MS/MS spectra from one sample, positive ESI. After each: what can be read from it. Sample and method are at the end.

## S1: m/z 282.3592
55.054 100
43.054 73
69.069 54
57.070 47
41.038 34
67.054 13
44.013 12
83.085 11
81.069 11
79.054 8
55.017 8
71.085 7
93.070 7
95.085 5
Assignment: Small ions: 81.069 C6H9+, 79.054 C6H7+, 71.085 C5H11+, 69.069 C5H9+, 67.054 C5H7+, 57.070 C4H9+, 55.054 C4H7+, 55.017 C3H3O+, 43.054 C3H7+, 41.038 C3H5+. No confident formula. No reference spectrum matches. RT = 4.4 min

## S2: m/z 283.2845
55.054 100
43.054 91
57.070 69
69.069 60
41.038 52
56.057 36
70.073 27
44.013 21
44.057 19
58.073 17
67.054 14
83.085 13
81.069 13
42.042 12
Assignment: Small ions: 83.085 C6H11+, 81.069 C6H9+, 69.069 C5H9+, 67.054 C5H7+, 57.070 C4H9+, 55.054 C4H7+, 43.054 C3H7+, 41.038 C3H5+. No confident formula. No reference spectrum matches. RT = 4.4 min

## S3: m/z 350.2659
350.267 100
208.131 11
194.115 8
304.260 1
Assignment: Tentative composition C19H37NNaO3+. Estimated probability 0.88. RT = 4.5 min.
Annotated peaks: 194.115 C9H17NNaO2+ (loss of C10H20O); 208.131 C10H19NNaO2+ (loss of C9H18O); 304.260 C18H35NNaO+ (loss of CH2O2); 350.267 C19H37NNaO3+ (precursor)

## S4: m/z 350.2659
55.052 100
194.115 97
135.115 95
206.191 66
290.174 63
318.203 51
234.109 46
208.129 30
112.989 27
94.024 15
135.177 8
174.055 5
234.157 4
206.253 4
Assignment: Tentative composition C19H37NNaO3+. A better scan would help confirm this. Much of the strong signal is not assigned to this ion. RT = 4.5 min

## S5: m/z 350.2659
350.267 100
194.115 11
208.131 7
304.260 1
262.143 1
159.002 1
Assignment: Tentative composition C19H37NNaO3+. Estimated probability 0.88. RT = 4.5 min.
Annotated peaks: 194.115 C9H17NNaO2+ (loss of C10H20O); 208.131 C10H19NNaO2+ (loss of C9H18O); 304.260 C18H35NNaO+ (loss of CH2O2); 350.267 C19H37NNaO3+ (precursor)

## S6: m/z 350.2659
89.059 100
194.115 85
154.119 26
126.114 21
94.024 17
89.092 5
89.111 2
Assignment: Tentative composition C19H37NNaO3+. A better scan would help confirm this. Estimated probability 0.86. RT = 4.5 min.
Annotated peaks: 154.119 C7H17NNaO+ (loss of C12H20O2); 194.115 C9H17NNaO2+ (loss of C10H20O)

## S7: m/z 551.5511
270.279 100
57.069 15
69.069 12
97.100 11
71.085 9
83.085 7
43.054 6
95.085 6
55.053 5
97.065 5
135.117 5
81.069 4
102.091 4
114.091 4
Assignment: C35H71N2O2+; most likely C35H70N2O2 as [M+H]+. No structure assigned. Estimated probability 0.78. RT = 4.5 min.
Possible structures for C35H70N2O2 [M+H]+ (probability): 0.30 N-[(heptadecanoylamino)methyl]heptadecanamide, CCCCCCCCCCCCCCCCC(=O)NCNC(=O)CCCCCCCCCCCCCCCC; 0.70 none of these
Annotated peaks: 43.054 C3H7+; 55.053 C4H7+; 57.069 C4H9+; 69.069 C5H9+; 71.085 C5H11+; 81.069 C6H9+; 83.085 C6H11+; 95.085 C7H11+; 97.065 C6H9O+; 97.100 C7H13+; 102.091 C5H12NO+; 135.117 C10H15+; 270.279 C17H36NO+

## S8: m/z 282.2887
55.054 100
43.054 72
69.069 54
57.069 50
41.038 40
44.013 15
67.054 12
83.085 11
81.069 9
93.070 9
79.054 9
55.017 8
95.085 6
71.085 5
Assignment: Small ions: 95.085 C7H11+, 83.085 C6H11+, 81.069 C6H9+, 79.054 C6H7+, 69.069 C5H9+, 67.054 C5H7+, 57.069 C4H9+, 55.054 C4H7+, 55.017 C3H3O+, 43.054 C3H7+, 41.038 C3H5+. Formula candidates: C17H36N3+, score 0.08. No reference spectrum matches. RT = 4.5 min

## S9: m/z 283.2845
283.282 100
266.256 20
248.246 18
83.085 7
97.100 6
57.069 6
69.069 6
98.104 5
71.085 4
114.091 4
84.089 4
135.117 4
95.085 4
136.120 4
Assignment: Composition C18H36NO+; not identified further. The selected precursor is its M+1 isotope peak. RT = 4.6 min

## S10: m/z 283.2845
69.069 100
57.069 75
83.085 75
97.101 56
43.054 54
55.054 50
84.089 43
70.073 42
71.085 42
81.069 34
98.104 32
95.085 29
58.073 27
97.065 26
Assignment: C18H36NO+; most likely C18H35NO as [M+H]+. No structure assigned. The selected precursor is its M+1 isotope peak. Estimated probability 0.76. RT = 4.6 min

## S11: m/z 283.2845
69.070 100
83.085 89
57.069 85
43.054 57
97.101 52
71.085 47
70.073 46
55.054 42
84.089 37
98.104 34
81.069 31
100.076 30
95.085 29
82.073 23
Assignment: C18H36NO+; most likely C18H35NO as [M+H]+. No structure assigned. The selected precursor is its M+1 isotope peak. Estimated probability 0.76. RT = 4.6 min

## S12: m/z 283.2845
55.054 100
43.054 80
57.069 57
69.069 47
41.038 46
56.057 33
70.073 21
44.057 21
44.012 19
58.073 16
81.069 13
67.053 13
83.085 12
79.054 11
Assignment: C18H36NO+; most likely C18H35NO as [M+H]+. No structure assigned. The selected precursor is its M+1 isotope peak. Estimated probability 0.76. RT = 4.6 min

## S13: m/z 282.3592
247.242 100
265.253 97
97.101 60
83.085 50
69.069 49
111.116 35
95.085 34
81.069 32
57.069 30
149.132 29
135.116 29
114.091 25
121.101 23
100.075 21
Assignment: Small ions: 81.069 C6H9+, 69.069 C5H9+, 57.069 C4H9+. No confident formula. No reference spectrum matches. RT = 4.6 min

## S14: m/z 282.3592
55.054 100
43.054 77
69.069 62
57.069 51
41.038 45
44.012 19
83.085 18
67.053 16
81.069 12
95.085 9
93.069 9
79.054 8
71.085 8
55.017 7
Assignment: Small ions: 81.069 C6H9+, 79.054 C6H7+, 71.085 C5H11+, 69.069 C5H9+, 57.069 C4H9+, 55.054 C4H7+, 55.017 C3H3O+, 43.054 C3H7+, 41.038 C3H5+. No confident formula. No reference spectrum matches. RT = 4.6 min

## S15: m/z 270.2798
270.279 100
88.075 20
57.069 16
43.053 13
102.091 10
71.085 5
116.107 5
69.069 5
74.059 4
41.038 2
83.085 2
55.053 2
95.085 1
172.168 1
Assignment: [M+H]+ of C17H35NO; a weak lead is Heptadecanamide, CCCCCCCCCCCCCCCCC(N)=O or something close to it. Class: Fatty Acyls. Estimated probability 0.56. RT = 4.7 min.
Possible structures for C17H35NO [M+H]+ (probability): 0.56 Heptadecanamide, CCCCCCCCCCCCCCCCC(N)=O; 0.44 none of these
Annotated peaks: 41.038 C3H5+; 43.053 C3H7+; 55.053 C4H7+; 57.069 C4H9+; 69.069 C5H9+; 71.085 C5H11+ (loss of C12H25NO); 74.059 C3H8NO+ (loss of C14H28); 83.085 C6H11+ (loss of C11H25NO); 88.075 C4H10NO+ (loss of C13H26); 95.085 C7H11+ (loss of C10H25NO); 102.091 C5H12NO+ (loss of C12H24); 116.107 C6H14NO+ (loss of C11H22); 172.168 C10H22NO+ (loss of C7H14); 270.279 C17H36NO+ (precursor)

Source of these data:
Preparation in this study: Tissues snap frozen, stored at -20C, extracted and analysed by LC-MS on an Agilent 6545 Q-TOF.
Run type: standard
Material: nortrilobolide
Data set: Thapsia Chemical Defense
MassIVE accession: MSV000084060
